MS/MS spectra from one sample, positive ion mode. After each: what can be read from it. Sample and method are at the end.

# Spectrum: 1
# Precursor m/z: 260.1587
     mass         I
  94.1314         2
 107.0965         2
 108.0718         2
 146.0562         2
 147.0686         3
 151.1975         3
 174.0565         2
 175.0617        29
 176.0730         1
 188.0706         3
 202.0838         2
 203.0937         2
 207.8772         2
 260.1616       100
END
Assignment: Likely calcium adduct ion: CaC14H24N2+. Estimated probability 0.55. RT 8.7 min.

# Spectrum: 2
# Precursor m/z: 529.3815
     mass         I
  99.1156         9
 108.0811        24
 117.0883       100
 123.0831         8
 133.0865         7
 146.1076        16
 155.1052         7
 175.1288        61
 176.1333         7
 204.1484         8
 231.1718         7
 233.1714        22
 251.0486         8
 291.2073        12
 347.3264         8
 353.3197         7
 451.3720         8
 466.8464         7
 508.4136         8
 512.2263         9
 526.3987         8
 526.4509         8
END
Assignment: Fragments with one fitting formula: 133.0865 C6H13O3+, 108.0811 C7H10N+, 99.1156 C7H15+. RT 8.7 min.

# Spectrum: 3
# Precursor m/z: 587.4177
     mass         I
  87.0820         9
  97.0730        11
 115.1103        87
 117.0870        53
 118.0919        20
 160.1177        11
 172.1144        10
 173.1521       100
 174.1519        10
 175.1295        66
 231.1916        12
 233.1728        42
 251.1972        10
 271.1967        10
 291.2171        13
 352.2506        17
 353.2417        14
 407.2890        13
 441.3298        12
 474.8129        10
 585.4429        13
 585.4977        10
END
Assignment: No confident match or formula. RT 8.8 min.

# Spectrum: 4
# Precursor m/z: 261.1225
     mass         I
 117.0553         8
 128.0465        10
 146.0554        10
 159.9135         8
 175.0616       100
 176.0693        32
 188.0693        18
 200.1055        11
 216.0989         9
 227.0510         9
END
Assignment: Tentative composition C14H17N2O3+. A better scan would help confirm this. Estimated probability 0.76. RT 9.2 min.
Peaks:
  200.1055 C13H14NO+ loss of CH3NO2
  188.0693 C11H10NO2+ loss of C3H7NO
  176.0693 C10H10NO2+ loss of C4H7NO
  175.0616 C10H9NO2+•
  117.0553 C5H9O3+ loss of C9H8N2

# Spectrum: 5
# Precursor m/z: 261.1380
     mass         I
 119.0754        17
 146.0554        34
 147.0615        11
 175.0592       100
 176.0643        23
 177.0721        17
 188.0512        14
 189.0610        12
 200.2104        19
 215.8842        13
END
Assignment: Tentative composition C18H17N2+. A better scan would help confirm this. RT 9.6 min.

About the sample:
Sample origin: Homo sapiens
Mass spectrometer: maXis
Study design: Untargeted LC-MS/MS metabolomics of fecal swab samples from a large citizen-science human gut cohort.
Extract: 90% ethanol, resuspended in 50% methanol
Material: feces
Clinical group: unhealthy (not otherwise specified)
Dataset: AmericanGut3K dataset
